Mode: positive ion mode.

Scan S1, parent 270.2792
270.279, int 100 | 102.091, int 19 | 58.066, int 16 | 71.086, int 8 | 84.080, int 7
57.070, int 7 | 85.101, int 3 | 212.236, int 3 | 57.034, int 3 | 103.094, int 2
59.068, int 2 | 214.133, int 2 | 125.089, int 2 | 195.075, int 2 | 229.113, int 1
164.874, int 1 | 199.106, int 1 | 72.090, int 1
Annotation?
Fragment formulas: 102.091 C5H12NO+, 85.101 C6H13+, 84.080 C5H10N+, 71.086 C5H11+, 58.066 C3H8N+, 57.070 C4H9+. C17H36NO+; most likely C17H36NO as [M]+. No structure assigned. Estimated probability 0.86. Observed at 7.8 min.
Possible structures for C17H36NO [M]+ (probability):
dodecyl-[(E)-3-hydroxyprop-1-enyl]-dimethylazanium, CCCCCCCCCCCC[N+](C)(C)C=CCO, p=0.27
dodecyl-dimethyl-(oxiran-2-ylmethyl)azanium, CCCCCCCCCCCC[N+](C)(C)CC1CO1, p=0.10
dodecyl-dimethyl-(2-oxopropyl)azanium, CCCCCCCCCCCC[N+](C)(C)CC(C)=O, p=0.04
not listed, p=0.59

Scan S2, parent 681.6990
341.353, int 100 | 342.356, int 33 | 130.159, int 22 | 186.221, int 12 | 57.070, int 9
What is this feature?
Best ion formula, uncertain: C42H89N4O2+. This ion alone may not settle the call. Estimated probability 0.50. Observed at 7.9 min.

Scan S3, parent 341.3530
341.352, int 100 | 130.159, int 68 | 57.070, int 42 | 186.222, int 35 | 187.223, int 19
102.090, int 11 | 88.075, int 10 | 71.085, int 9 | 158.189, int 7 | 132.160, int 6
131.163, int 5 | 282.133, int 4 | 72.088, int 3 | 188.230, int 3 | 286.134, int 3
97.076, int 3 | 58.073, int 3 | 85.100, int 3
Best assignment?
Fragments: 186.222 C12H28N+, 130.159 C8H20N+, 57.070 C4H9+. [M+H]+ of C21H44N2O; a weak lead is 1-dodecyl-3-octylurea, CCCCCCCCCCCCNC(=O)NCCCCCCCC or something close to it. Class: Organic carbonic acids and derivatives. Estimated probability 0.53. Observed at 8.0 min.
Possible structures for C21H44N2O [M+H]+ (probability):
1-dodecyl-3-octylurea, CCCCCCCCCCCCNC(=O)NCCCCCCCC, p=0.53
not listed, p=0.47

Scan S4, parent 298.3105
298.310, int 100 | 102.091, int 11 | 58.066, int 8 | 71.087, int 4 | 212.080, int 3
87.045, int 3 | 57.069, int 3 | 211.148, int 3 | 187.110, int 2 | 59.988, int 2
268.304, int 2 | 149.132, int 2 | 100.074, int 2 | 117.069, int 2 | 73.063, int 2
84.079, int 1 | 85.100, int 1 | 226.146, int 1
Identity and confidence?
Main product ions: 149.132 C11H17+, 102.091 C5H12NO+, 58.066 C3H8N+. Composition C19H40NO+; not identified further. Observed at 8.2 min.

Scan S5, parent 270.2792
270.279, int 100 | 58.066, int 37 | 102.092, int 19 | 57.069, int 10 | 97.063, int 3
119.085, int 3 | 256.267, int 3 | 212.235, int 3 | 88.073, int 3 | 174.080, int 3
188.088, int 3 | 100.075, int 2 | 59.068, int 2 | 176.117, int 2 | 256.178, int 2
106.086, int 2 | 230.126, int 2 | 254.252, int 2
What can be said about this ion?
Composition C17H36NO+; not identified further. A better scan would help confirm this. Estimated probability 0.96. Observed at 8.3 min.

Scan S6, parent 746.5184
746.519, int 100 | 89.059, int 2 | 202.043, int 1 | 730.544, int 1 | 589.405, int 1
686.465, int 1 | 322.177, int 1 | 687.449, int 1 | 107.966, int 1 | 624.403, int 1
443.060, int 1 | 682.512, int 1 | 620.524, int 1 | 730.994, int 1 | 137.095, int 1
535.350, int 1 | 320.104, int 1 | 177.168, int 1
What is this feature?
Best ion formula, uncertain: C41H73NNaO9+. This ion alone may not settle the call. Observed at 8.6 min.

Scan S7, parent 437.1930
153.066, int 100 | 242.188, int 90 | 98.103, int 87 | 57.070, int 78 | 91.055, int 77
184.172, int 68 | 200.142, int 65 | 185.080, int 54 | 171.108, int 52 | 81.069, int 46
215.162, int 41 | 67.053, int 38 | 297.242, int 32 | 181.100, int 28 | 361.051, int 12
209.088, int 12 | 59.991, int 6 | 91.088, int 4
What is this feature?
Best ion formula, uncertain: C24H30NaO6+. A better scan would help confirm this. Observed at 8.7 min.

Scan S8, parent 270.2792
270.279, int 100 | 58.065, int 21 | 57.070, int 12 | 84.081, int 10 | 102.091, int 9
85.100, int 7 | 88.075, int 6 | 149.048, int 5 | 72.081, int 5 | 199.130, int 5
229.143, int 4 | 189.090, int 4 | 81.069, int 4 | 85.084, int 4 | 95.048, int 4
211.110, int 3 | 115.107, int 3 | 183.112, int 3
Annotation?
Peaks explained: 84.081 C5H10N+, 58.065 C3H8N+, 57.070 C4H9+. C17H36NO+; most likely C17H35NO as [M+H]+. No structure assigned. Estimated probability 0.85. Observed at 8.7 min.
Possible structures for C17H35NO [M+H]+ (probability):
4-tridecylmorpholine, CCCCCCCCCCCCCN1CCOCC1, p=0.20
4-(11-methyldodecyl)morpholine, CC(C)CCCCCCCCCCN1CCOCC1, p=0.04
4-(10-methyldodecyl)morpholine, CCC(C)CCCCCCCCCN1CCOCC1, p=0.04
not listed, p=0.72

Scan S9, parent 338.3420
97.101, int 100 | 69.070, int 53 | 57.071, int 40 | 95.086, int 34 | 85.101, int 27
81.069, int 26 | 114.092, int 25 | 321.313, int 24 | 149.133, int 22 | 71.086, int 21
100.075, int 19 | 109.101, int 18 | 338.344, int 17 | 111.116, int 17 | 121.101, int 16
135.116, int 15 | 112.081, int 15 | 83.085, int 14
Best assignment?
C22H44NO+; most likely C22H43NO as [M+H]+. No structure assigned. A better scan would help confirm this. Estimated probability 0.92. Observed at 8.9 min.
Possible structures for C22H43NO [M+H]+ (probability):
N-cyclohexylhexadecanamide, CCCCCCCCCCCCCCCC(=O)NC1CCCCC1, p=0.45
not listed, p=0.55

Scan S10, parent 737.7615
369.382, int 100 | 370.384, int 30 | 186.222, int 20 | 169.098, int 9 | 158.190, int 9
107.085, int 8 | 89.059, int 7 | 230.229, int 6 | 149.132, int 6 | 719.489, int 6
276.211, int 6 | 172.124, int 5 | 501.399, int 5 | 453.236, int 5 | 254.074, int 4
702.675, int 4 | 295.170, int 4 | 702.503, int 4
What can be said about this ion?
Possibly a dimer of the ion at 369.382. Small ions: 158.190 C10H24N+, 149.132 C11H17+, 107.085 C8H11+, 89.059 C4H9O2+. No confident formula. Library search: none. Observed at 9.0 min.

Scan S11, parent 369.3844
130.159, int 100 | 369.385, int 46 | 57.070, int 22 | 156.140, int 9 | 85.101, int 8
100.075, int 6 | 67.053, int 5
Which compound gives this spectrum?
Assigned ions: 130.159 C8H20N+, 100.075 C5H10NO+, 85.101 C6H13+, 57.070 C4H9+. C23H49N2O+; most likely C23H48N2O as [M+H]+. No structure assigned. Estimated probability 0.86. Observed at 9.1 min.
Possible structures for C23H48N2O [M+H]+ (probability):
CCCCCCCCCCCCCCNC(=O)N(CCCC)CCCC (in silico), p=0.14
not listed, p=0.86

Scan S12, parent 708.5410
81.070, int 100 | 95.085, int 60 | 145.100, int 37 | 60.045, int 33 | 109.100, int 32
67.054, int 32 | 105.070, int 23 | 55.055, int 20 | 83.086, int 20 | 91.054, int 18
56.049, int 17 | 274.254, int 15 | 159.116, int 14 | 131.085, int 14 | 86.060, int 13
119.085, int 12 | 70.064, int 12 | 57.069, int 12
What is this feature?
C41H74NO8+; most likely C41H75NO9 as [M+H-H2O]+. No structure assigned. Class: Sphingolipids. Estimated probability 0.85. Observed at 9.1 min.

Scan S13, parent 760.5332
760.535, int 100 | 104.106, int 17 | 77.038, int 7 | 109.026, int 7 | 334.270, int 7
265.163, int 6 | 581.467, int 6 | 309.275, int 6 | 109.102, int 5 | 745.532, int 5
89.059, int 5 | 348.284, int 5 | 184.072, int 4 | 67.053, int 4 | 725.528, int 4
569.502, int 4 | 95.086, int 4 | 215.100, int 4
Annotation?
Small ions: 104.106 C5H14NO+, 95.086 C7H11+, 89.059 C4H9O2+, 77.038 C6H5+, 67.053 C5H7+. No confident formula. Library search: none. Observed at 9.1 min.

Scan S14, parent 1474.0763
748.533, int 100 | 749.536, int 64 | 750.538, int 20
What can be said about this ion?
Best ion formula, uncertain: C82H150N2NaO18+. This ion alone may not settle the call. Some main peaks are unassigned, so the spectrum may be mixed. Observed at 9.2 min.

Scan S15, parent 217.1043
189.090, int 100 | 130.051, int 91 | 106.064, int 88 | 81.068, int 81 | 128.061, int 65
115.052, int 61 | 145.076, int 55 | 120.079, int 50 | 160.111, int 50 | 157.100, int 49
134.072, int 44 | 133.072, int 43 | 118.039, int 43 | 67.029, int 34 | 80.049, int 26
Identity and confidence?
Small ions: 80.049 C5H6N+, 67.029 C3H3N2+. No confident formula. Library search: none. Observed at 9.3 min.

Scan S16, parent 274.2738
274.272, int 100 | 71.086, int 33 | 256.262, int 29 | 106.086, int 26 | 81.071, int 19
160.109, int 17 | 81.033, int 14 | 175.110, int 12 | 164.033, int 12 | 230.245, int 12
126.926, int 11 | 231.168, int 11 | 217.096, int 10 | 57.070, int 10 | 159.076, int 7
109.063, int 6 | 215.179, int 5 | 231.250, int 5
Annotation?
Main product ions: 106.086 C4H12NO2+, 71.086 C5H11+. Composition C16H36NO2+; not identified further. Observed at 9.3 min.

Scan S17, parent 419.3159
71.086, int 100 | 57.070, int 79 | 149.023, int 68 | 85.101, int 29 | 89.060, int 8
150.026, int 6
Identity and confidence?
Ranked ion formulas (unconfirmed): C26H43O4+ (score 0.65, explains 67%). If right, neutral C26H42O4, [M+H]+. Under C26H43O4+: fragments: 149.023 C8H5O3+, 71.086 C5H11+, 57.070 C4H9+. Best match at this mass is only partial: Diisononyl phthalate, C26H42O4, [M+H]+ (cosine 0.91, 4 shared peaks). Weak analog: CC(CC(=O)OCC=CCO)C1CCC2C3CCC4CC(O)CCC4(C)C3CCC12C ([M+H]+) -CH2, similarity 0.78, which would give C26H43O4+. Observed at 9.3 min.

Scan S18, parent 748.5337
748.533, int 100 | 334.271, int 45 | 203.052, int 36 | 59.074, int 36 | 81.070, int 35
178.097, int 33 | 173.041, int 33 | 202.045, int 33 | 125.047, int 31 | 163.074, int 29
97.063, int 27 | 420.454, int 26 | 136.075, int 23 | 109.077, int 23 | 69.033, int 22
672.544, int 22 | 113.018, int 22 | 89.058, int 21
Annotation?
Peaks explained: 334.271 C19H37NNaO2+, 203.052 C6H12NaO6+, 81.070 C6H9+. Tentatively the lipid HexCer 35:3;O3 (C41H75NO9, [M+Na]+). Estimated probability 0.57. Observed at 9.3 min.

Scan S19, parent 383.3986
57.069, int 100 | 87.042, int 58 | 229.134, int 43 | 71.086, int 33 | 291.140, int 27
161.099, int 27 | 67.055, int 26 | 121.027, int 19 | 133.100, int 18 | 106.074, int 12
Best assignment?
Best ion formula, uncertain: C24H51N2O+. A better scan would help confirm this. Some main peaks are unassigned, so the spectrum may be mixed. Observed at 9.4 min.

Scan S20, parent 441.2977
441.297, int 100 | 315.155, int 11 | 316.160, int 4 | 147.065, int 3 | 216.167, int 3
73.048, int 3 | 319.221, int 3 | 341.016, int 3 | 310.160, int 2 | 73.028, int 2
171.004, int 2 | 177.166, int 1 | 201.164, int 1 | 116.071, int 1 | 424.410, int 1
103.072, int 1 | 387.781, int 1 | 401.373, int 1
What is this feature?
Fragment formulas: 201.164 C15H21+, 147.065 C6H11O4+, 73.028 C3H5O2+. Best ion formula, uncertain: C26H42NaO4+. Observed at 9.5 min.

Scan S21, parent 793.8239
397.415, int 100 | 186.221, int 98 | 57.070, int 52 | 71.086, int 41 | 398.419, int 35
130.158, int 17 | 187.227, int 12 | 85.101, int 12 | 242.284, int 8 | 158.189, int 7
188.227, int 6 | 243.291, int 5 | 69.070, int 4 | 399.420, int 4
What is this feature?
Best ion formula, uncertain: C50H105N4O2+. A better scan would help confirm this. Estimated probability 0.78. Observed at 9.8 min.

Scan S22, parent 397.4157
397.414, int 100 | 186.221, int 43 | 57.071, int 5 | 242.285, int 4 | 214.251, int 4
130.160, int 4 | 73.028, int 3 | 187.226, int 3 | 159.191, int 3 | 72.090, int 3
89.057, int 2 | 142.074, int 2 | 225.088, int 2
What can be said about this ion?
Assigned ions: 242.285 C16H36N+, 186.221 C12H28N+, 130.160 C8H20N+. Best ion formula, uncertain: C25H53N2O+. Estimated probability 0.86. Observed at 9.9 min.
Possible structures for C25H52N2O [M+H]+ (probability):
1,3-didodecylurea, CCCCCCCCCCCCNC(=O)NCCCCCCCCCCCC, p=0.38
1,1,3-tris(2-ethylhexyl)urea, CCCCC(CC)CNC(=O)N(CC(CC)CCCC)CC(CC)CCCC, p=0.04
3-dodecyl-1,1-dihexylurea, CCCCCCCCCCCCNC(=O)N(CCCCCC)CCCCCC, p=0.03
not listed, p=0.55

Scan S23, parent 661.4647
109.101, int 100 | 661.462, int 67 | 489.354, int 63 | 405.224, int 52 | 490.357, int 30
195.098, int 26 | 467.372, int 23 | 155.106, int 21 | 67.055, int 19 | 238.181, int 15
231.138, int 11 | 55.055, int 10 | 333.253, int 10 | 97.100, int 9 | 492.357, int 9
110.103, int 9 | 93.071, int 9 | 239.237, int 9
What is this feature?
Fragment formulas: 489.354 C28H50NaO5+, 405.224 C21H34NaO6+, 109.101 C8H13+. Best ion formula, uncertain: C37H66NaO8+. Observed at 10.0 min.

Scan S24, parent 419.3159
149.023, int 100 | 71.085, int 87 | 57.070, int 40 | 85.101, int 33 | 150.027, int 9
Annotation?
Ranked ion formulas (unconfirmed): C26H43O4+ (score 0.85, explains 65%). If right, neutral C26H42O4, [M+H]+. Under C26H43O4+: main product ions: 149.023 C8H5O3+, 85.101 C6H13+, 71.085 C5H11+, 57.070 C4H9+. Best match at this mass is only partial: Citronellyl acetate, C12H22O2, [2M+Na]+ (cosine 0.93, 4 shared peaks). Observed at 10.0 min.

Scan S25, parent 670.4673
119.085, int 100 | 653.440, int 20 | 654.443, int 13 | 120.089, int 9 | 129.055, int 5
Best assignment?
Losses from the precursor: NH3 to 653.440. Main product ions: 653.440 C40H61O7+, 129.055 C6H9O3+, 119.085 C9H11+. Best ion formula, uncertain: C40H64NO7+. Estimated probability 0.77. Observed at 10.0 min.

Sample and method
Species: Tunicata
Mass spectrometer: 6545 Q-TOF LC/MS
Preparation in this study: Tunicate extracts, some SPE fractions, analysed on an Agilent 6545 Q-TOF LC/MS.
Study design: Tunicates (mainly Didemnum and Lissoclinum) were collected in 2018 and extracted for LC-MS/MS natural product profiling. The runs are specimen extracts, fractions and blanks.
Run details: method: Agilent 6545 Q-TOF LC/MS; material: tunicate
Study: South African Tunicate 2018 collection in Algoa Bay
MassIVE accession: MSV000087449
